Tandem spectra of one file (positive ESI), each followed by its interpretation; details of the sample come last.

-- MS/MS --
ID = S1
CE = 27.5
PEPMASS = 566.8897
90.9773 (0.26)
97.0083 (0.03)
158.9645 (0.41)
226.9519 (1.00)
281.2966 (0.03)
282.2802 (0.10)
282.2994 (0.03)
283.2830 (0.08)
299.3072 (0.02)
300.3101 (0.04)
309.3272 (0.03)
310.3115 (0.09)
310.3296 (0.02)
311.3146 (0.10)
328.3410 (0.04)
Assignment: Likely salt cluster ion: C8O8F12Na5+. Elutes at 31.0 min.

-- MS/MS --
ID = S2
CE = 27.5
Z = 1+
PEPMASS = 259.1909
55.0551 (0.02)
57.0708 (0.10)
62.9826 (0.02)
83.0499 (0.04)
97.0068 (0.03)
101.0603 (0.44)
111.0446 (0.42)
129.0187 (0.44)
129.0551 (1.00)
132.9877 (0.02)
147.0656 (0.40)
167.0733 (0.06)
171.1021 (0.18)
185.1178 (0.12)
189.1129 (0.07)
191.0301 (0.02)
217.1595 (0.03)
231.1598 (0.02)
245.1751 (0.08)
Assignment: Likely formula C14H26O4 ([M+H]+, ion C14H27O4+). Class: Fatty Acyls. Elutes at 31.0 min.
Peak formulas, by exact mass: 57.0708: C4H9+; 101.0603: C5H9O2+; 111.0446: C6H7O2+; 129.0551: C6H9O3+; 147.0656: C6H11O4+; 171.1021: C9H15O3+; 185.1178: C10H17O3+; 189.1129: C9H17O4+; 245.1751: C13H25O4+
Possible structures for C14H26O4 [M+H]+ (probability): Diisobutyl adipate, CC(C)COC(=O)CCCCC(=O)OCC(C)C: 30%; dibutyladipate, CCCCOC(=O)CCCCC(=O)OCCCC: 21%; not listed: 49%

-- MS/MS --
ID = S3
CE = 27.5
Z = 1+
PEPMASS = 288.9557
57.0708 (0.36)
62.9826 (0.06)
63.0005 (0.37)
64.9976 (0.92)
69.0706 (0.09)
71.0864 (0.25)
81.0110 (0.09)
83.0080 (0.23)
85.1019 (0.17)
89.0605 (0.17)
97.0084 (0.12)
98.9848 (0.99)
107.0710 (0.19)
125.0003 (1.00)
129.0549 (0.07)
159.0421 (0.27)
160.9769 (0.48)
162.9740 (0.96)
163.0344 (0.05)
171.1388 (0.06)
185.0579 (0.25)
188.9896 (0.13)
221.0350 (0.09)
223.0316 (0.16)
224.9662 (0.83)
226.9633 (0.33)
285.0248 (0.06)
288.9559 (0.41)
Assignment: No formula scored well. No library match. Elutes at 31.0 min.

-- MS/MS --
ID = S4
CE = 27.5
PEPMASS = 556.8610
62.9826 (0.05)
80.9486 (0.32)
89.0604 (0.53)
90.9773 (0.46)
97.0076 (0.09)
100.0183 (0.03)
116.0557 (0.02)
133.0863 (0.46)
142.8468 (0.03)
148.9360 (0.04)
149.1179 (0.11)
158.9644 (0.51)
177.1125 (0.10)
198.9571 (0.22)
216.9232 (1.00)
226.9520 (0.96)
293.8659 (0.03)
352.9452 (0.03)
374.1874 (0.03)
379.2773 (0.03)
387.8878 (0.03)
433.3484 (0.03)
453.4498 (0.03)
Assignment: Reads as inorganic or metal-containing ion. Elutes at 31.0 min.

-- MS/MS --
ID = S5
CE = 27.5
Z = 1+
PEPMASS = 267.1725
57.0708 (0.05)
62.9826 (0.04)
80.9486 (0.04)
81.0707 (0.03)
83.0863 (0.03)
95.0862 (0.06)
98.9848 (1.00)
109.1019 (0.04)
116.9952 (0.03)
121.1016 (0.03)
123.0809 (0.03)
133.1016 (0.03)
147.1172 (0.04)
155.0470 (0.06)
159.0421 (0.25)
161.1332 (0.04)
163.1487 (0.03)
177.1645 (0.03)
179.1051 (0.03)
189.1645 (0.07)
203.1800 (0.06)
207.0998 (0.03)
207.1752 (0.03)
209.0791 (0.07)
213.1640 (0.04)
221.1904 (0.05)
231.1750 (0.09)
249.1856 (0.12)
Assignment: Likely formula C12H27O4P ([M+H]+, ion C12H28O4P+). A better scan would help confirm this. The spectrum may be mixed. Elutes at 31.0 min.
Peak formulas, by exact mass: 57.0708: C4H9+; 95.0862: C7H11+; 98.9848: H4O4P+; 109.1019: C8H13+; 147.1172: C11H15+; 155.0470: C4H12O4P+; 161.1332: C12H17+
Possible structures for C12H27O4P [M+H]+ (probability): Tributyl phosphate, CCCCOP(=O)(OCCCC)OCCCC: 23%; Triisobutyl phosphate, CC(C)COP(=O)(OCC(C)C)OCC(C)C: 7%; not listed: 70%

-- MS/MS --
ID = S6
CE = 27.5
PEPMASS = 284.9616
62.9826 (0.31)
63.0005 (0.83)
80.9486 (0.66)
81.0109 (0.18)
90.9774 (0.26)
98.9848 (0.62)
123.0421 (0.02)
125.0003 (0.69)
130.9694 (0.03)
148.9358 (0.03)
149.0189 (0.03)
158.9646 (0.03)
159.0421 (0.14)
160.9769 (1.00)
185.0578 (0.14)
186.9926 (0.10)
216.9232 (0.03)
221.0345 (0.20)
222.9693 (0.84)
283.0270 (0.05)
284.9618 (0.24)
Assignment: Tris(2-chloroethyl) phosphate, O=P(OCCCl)(OCCCl)OCCCl; C6H12Cl3O4P, [M+H]+. No standard was run. Elutes at 31.0 min.

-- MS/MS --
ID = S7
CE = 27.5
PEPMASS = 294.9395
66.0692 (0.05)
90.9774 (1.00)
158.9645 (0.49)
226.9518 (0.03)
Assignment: Reads as inorganic or metal-containing ion. Elutes at 31.0 min.

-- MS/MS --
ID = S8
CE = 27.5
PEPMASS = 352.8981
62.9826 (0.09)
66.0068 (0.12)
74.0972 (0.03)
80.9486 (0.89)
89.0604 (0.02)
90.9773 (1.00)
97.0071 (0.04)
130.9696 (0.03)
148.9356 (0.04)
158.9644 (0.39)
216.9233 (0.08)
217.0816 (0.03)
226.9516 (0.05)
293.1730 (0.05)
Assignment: Reads as inorganic or metal-containing ion. Elutes at 31.0 min.

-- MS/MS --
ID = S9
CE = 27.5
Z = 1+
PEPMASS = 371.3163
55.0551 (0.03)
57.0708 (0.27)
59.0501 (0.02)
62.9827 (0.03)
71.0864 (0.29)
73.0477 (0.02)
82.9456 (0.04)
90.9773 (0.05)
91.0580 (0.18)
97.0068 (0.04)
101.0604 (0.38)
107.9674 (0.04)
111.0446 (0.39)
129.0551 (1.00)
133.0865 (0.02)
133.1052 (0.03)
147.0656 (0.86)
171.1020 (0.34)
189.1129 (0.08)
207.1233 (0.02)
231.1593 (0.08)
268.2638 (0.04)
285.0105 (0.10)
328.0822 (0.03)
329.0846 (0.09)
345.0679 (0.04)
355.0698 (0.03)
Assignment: [M+H]+ of C22H42O4, probably Di(2-ethylhexyl) adipate, CCCCC(CC)COC(=O)CCCCC(=O)OCC(CC)CCCC. Class: Fatty Acyls. Elutes at 31.0 min.
Peak formulas, by exact mass: 57.0708: C4H9+ (*CCCC); 71.0864: C5H11+; 101.0604: C5H9O2+; 111.0446: C6H7O2+; 129.0551: C6H9O3+; 147.0656: C6H11O4+; 171.1020: C9H15O3+; 189.1129: C9H17O4+; 231.1593: C12H23O4+
Possible structures for C22H42O4 [M+H]+ (probability): Di(2-ethylhexyl) adipate, CCCCC(CC)COC(=O)CCCCC(=O)OCC(CC)CCCC: 86%; not listed: 14%

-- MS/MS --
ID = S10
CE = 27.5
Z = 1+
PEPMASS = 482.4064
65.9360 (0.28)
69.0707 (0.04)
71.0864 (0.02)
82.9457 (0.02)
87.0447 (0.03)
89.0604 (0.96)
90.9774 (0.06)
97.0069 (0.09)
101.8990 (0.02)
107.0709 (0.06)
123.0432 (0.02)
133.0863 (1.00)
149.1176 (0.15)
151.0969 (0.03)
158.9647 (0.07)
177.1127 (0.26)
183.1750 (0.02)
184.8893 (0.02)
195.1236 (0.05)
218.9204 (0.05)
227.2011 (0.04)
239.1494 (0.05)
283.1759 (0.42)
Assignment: Likely formula C25H52O7 ([M+NH4]+, ion C25H56NO7+). Class: Organooxygen compounds. Elutes at 31.0 min.
Peak formulas, by exact mass: 107.0709: C4H11O3+; 149.1176: C7H17O3+; 195.1236: C8H19O5+; 239.1494: C10H23O6+; 283.1759: C12H27O7+
Possible structures for C25H52O7 [M+NH4]+ (probability): CCCCCCCCCCCCCOCCOCCOCCOCCOCCOCCO: 27%; CCCCCCCCCCCC(C)OCCOCCOCCOCCOCCOCCO (in silico): 8%; not listed: 65%

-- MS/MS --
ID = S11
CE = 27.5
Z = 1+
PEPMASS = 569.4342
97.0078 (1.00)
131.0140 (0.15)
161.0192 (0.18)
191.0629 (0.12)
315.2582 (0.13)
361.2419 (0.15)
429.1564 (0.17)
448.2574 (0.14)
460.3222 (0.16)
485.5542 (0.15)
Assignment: The ion is C35H62KO3+. This ion alone may not settle the call. Some main peaks are unassigned, so the spectrum may be mixed. Elutes at 31.0 min.

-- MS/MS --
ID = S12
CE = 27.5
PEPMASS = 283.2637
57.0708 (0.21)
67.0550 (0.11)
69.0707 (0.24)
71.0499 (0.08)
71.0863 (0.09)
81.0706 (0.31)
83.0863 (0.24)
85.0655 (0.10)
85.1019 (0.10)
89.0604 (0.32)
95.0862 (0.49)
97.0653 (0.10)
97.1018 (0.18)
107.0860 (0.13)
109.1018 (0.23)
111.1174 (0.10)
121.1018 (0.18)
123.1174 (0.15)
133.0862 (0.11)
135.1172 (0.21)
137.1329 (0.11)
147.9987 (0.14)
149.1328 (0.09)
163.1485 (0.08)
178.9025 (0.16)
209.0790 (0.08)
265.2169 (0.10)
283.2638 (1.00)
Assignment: Likely formula C18H34O2 ([M+H]+, ion C18H35O2+). The spectrum may be mixed. Elutes at 31.0 min.
Peak formulas, by exact mass: 57.0708: C4H9+; 67.0550: C5H7+; 69.0707: C5H9+; 71.0499: C4H7O+; 71.0863: C5H11+; 81.0706: C6H9+; 83.0863: C6H11+; 85.0655: C5H9O+; 85.1019: C6H13+; 95.0862: C7H11+; 97.0653: C6H9O+; 97.1018: C7H13+; 107.0860: C8H11+; 109.1018: C8H13+; 111.1174: C8H15+; 121.1018: C9H13+; 123.1174: C9H15+; 135.1172: C10H15+; 137.1329: C10H17+; 149.1328: C11H17+; 283.2638: C18H35O2+ (precursor)

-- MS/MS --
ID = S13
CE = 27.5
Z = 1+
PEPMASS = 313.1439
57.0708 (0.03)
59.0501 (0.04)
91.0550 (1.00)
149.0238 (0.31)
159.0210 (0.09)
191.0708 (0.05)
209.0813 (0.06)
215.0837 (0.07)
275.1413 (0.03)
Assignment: [M+H]+ of C19H20O4; probably Benzyl butyl phthalate, CCCCOC(=O)c1ccccc1C(=O)OCc1ccccc1 or a near isomer. Class: Benzene and substituted derivatives. Elutes at 31.0 min.
Peak formulas, by exact mass: 59.0501: C3H7O+; 91.0550: C7H7+; 149.0238: C8H5O3+; 191.0708: C11H11O3+; 209.0813: C11H13O4+
Possible structures for C19H20O4 [M+H]+ (probability): Benzyl butyl phthalate, CCCCOC(=O)c1ccccc1C(=O)OCc1ccccc1: 83%; not listed: 17%

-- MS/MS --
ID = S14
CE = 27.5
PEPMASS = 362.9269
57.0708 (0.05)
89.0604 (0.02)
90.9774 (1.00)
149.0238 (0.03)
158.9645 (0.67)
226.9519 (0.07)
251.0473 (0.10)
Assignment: Likely salt cluster ion: C5H5O10Na6+. Elutes at 31.0 min.

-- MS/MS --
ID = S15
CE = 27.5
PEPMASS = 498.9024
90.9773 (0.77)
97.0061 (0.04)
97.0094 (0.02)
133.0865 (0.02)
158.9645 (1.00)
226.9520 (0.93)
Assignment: Likely salt cluster ion: C7H3O10F6Na6+. Elutes at 31.1 min.

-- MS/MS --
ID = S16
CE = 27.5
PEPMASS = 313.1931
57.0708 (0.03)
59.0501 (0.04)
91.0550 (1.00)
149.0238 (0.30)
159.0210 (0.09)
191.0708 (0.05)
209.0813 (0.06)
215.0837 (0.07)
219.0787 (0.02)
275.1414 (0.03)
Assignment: By mass alone: 91.0550 C7H7+. Often a marker: 91.0550 (benzyl or tropylium); isomers are possible. Tentative formulas, best first: C17H30O3P+ (score 0.36, explains 61%). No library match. The spectrum may be mixed. Elutes at 31.1 min.

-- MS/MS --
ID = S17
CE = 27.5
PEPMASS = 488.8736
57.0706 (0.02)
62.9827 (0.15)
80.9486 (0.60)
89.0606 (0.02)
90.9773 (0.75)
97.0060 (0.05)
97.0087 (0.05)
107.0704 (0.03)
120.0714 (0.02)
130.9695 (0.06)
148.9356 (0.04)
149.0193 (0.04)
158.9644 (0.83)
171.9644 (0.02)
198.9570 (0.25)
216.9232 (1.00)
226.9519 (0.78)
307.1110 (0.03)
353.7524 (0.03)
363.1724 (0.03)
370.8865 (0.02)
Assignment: Reads as inorganic or metal-containing ion. Elutes at 31.1 min.

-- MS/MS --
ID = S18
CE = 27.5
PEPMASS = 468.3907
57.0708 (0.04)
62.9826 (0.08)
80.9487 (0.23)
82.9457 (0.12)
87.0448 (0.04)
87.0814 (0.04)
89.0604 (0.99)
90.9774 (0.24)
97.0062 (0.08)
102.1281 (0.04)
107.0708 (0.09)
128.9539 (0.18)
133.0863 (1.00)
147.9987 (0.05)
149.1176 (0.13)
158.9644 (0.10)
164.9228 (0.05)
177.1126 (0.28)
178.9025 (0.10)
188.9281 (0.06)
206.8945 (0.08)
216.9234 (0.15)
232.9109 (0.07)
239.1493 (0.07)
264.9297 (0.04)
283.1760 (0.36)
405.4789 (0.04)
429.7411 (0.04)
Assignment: Likely formula C24H50O7 ([M+NH4]+, ion C24H54NO7+). Class: Organooxygen compounds. A better scan would help confirm this. Elutes at 31.1 min.
Peak formulas, by exact mass: 57.0708: C4H9+; 87.0814: C5H11O+; 107.0708: C4H11O3+; 149.1176: C7H17O3+; 239.1493: C10H23O6+; 283.1760: C12H27O7+
Possible structures for C24H50O7 [M+NH4]+ (probability): Hexaethylene glycol monododecyl ether, CCCCCCCCCCCCOCCOCCOCCOCCOCCOCCO: 26%; not listed: 74%

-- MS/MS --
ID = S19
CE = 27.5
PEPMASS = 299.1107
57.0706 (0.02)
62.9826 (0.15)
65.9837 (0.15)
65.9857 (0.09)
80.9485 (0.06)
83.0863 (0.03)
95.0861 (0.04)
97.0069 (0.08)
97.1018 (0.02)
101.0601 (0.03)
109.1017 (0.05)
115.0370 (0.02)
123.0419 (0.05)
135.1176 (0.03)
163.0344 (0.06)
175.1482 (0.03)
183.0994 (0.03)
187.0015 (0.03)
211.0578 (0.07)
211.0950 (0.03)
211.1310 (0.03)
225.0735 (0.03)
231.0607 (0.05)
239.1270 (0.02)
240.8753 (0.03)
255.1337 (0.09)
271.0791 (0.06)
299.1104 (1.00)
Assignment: The ion is C12H20NaO7+. A better scan would help confirm this. The spectrum may be mixed. Elutes at 31.1 min.

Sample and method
Organism or sample type: Homo sapiens
Acquired on: Thermo Q Exactive Orbitrap
Material: Adipocyte spheroids
Treatment: adipogenic differentiation cocktail
Method: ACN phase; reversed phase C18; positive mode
Extract: ACN phase
Time: day 19
Strain: TERT-hWA
Title: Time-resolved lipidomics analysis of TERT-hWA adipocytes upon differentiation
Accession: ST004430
